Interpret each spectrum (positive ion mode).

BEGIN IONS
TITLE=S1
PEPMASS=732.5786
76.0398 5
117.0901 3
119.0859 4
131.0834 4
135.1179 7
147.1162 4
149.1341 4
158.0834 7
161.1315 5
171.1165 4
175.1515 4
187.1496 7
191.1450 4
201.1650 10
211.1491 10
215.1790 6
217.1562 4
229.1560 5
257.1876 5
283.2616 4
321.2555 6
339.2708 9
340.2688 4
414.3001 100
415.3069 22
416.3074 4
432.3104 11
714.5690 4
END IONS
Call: Best ion formula, uncertain: C44H78NO7+. (p = 0.88). RT = 6.7 min.
Peak assignments: 76.0398 C2H6NO2+; 135.1179 C10H15+; 187.1496 C14H19+; 201.1650 C15H21+; 211.1491 C16H19+; 339.2708 C24H35O+; 415.3069 C23H43O6+

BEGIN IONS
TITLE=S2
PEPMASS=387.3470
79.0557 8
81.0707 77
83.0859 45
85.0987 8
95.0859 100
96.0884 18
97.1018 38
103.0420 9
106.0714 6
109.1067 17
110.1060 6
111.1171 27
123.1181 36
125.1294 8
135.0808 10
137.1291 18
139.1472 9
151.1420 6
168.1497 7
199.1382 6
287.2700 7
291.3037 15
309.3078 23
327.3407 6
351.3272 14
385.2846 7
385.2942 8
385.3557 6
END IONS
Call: C23H47O4+; most likely C23H46O4 as [M+H]+. No structure assigned. (p = 0.82). RT = 6.8 min.
Peak assignments: 81.0707 C6H9+; 83.0859 C6H11+; 95.0859 C7H11+; 97.1018 C7H13+; 111.1171 C8H15+; 123.1181 C9H15+; 135.0808 C9H11O+; 351.3272 C23H43O2+

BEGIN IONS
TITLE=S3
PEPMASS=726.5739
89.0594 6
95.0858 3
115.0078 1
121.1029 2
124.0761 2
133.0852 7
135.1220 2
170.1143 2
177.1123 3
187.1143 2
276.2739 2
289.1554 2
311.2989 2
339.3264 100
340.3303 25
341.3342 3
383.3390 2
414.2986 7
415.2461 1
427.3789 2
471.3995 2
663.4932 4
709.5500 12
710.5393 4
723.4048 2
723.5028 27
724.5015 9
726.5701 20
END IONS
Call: C38H80NO11+; most likely C38H76O11 as [M+NH4]+. No structure assigned. (p = 0.74). RT = 6.9 min.
Structure candidates for C38H76O11 [M+NH4]+, most likely first: CCCCCCCCC=CCCCCCCCCOCCOCCOCCOCCOCCOCCOCCOCCOCCOCCO, p=23%; CCCCCCCCCCCCCCCCCCCC(=O)OCCOCCOCCOCCOCCOCCOCCOCCOCCO (in silico), p=11%; other, p=66%
Peak assignments: 339.3264 C22H43O2+; 709.5500 C38H77O11+; 726.5701 C38H80NO11+ (precursor)

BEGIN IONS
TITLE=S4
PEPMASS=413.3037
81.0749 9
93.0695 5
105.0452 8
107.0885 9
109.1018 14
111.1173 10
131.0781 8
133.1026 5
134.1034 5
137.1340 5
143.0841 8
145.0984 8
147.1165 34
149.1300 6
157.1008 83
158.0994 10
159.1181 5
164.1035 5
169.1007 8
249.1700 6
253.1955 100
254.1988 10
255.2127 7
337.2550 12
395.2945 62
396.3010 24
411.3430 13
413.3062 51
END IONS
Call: Ion formula C27H41O3+; adduct and structure open. A better scan would help confirm this. RT = 6.9 min

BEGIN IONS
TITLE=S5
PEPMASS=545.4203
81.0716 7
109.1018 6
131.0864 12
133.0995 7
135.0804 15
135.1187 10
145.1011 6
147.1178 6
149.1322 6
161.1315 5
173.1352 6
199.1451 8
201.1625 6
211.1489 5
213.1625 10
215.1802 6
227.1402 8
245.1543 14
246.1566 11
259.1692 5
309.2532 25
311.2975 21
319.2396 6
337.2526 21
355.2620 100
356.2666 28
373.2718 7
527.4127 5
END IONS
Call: By mass alone: 147.1178 C11H15+, 131.0864 C10H11+, 109.1018 C8H13+. No formula scored well. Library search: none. RT = 6.9 min

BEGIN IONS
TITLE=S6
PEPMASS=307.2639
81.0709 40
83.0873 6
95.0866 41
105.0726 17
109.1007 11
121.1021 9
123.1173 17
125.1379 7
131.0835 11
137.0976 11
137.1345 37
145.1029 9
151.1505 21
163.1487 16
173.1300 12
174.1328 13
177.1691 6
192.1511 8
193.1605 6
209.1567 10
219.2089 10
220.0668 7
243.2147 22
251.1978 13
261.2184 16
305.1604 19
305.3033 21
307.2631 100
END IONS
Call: Tentatively the lipid FA 18:3 ethyl ester (C20H34O2, [M+H]+). RT = 7.0 min

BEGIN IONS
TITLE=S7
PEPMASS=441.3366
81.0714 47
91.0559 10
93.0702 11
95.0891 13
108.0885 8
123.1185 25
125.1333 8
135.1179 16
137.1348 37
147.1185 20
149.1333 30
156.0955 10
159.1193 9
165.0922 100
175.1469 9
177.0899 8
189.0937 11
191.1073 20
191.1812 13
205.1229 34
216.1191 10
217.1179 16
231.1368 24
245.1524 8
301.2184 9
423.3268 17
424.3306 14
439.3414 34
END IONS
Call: Ion formula C29H45O3+; adduct and structure open. RT = 7.0 min

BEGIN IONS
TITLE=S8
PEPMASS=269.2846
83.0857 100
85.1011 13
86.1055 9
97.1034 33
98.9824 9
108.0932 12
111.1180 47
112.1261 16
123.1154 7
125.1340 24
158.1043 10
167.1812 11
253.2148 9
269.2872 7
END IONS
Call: By mass alone: 85.1011 C6H13+, 83.0857 C6H11+. No formula scored well. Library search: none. RT = 7.1 min

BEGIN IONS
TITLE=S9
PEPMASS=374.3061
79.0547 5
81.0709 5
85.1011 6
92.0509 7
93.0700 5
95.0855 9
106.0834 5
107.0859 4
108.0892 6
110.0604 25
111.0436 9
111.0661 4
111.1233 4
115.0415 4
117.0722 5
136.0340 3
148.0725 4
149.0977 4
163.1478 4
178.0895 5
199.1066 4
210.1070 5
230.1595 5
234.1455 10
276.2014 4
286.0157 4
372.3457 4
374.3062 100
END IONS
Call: Best ion formula, uncertain: C24H40NO2+. RT = 7.1 min

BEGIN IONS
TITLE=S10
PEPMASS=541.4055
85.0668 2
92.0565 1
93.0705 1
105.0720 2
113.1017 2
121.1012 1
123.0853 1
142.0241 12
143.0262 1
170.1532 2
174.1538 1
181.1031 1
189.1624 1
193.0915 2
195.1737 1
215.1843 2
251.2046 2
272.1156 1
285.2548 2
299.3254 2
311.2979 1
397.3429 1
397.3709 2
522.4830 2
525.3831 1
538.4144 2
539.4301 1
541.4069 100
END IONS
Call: By mass alone: 93.0705 C7H9+. No formula scored well. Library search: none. RT = 7.1 min

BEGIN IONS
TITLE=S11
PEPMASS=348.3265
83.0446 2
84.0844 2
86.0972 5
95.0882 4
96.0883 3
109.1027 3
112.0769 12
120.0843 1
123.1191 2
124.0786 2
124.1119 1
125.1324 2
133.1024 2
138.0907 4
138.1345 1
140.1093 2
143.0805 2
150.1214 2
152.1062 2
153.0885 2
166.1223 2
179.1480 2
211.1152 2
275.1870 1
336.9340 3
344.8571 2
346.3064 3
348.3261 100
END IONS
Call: Ion formula C23H42NO+; adduct and structure open. RT = 7.2 min

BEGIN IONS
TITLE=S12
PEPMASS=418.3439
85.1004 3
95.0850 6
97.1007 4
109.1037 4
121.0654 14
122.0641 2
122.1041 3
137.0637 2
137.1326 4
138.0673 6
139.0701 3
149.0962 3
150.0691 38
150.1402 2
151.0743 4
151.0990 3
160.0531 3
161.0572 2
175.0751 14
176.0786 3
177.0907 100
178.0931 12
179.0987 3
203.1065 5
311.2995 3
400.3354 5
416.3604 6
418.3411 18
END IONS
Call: By mass alone: 138.0673 C6H8N3O+, 121.0654 C8H9O+. No formula scored well. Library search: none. RT = 7.2 min

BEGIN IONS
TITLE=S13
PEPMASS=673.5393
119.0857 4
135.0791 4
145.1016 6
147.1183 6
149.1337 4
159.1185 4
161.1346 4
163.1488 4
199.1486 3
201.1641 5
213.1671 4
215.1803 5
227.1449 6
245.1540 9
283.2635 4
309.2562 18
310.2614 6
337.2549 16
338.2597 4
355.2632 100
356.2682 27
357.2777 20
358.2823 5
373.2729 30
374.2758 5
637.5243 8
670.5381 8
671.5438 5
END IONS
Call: Ion formula C42H73O6+; adduct and structure open. A better scan would help confirm this. RT = 7.3 min

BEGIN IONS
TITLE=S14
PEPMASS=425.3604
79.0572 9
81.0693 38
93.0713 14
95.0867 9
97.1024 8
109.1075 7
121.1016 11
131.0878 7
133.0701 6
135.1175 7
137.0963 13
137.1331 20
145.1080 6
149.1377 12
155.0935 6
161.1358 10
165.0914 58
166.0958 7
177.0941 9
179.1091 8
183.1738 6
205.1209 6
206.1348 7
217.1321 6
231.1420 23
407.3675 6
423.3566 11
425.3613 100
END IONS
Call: By mass alone: 155.0935 C6H11N4O+, 137.1331 C10H17+, 137.0963 C9H13O+, 135.1175 C10H15+, 121.1016 C9H13+. No formula scored well. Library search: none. RT = 7.3 min

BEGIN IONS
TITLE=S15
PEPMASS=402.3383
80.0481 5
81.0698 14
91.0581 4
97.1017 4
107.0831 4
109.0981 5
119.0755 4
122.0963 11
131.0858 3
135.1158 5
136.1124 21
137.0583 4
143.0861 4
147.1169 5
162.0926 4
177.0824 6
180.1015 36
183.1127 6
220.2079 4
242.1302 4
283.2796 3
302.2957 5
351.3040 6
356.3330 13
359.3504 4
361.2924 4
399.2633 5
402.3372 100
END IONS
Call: Precursor loses CH2O2 to 356.3330. By mass alone: 143.0861 C11H11+, 136.1124 C9H14N+, 131.0858 C10H11+, 97.1017 C7H13+, 81.0698 C6H9+. No formula scored well. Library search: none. RT = 7.3 min

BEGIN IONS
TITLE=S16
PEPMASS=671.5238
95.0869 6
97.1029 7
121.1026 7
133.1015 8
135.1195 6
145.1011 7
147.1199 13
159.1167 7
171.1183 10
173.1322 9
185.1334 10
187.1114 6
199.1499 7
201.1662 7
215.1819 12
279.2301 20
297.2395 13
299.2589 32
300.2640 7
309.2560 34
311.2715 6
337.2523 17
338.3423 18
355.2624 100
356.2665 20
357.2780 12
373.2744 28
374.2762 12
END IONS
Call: By mass alone: 133.1015 C10H13+. No formula scored well. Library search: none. RT = 7.4 min

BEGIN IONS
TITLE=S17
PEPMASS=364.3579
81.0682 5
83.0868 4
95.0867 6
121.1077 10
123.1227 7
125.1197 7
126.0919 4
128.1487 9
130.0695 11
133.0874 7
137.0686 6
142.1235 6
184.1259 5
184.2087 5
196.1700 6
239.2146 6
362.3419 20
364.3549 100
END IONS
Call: By mass alone: 142.1235 C8H16NO+, 126.0919 C7H12NO+. No formula scored well. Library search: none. RT = 7.4 min

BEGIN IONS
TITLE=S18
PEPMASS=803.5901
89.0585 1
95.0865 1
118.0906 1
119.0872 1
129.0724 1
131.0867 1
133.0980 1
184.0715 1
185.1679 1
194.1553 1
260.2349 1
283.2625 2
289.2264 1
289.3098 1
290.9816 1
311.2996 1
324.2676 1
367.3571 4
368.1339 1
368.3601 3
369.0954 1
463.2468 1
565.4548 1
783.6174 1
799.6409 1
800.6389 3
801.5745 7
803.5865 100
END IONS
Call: By mass alone: 133.0980 C5H13N2O2+. No formula scored well. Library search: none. RT = 7.4 min

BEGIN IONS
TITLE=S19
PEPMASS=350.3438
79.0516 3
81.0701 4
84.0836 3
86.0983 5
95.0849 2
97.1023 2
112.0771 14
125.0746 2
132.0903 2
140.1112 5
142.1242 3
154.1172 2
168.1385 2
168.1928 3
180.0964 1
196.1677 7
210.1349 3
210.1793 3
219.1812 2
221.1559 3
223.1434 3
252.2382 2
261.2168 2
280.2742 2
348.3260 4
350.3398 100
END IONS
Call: By mass alone: 168.1385 C10H18NO+, 81.0701 C6H9+. No formula scored well. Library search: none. RT = 7.4 min

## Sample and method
Organism or sample type: Homo sapiens
Instrument: maXis
Preparation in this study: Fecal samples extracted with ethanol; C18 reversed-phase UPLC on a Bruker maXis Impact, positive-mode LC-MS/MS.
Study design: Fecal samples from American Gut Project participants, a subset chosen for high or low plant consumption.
This injection: method: C18 RP-UPLC, Bruker maXis Impact, positive mode; extract: ethanol; material: feces
Dataset: AGP high/low plant consumption subset
Keywords: fecal, human
MassIVE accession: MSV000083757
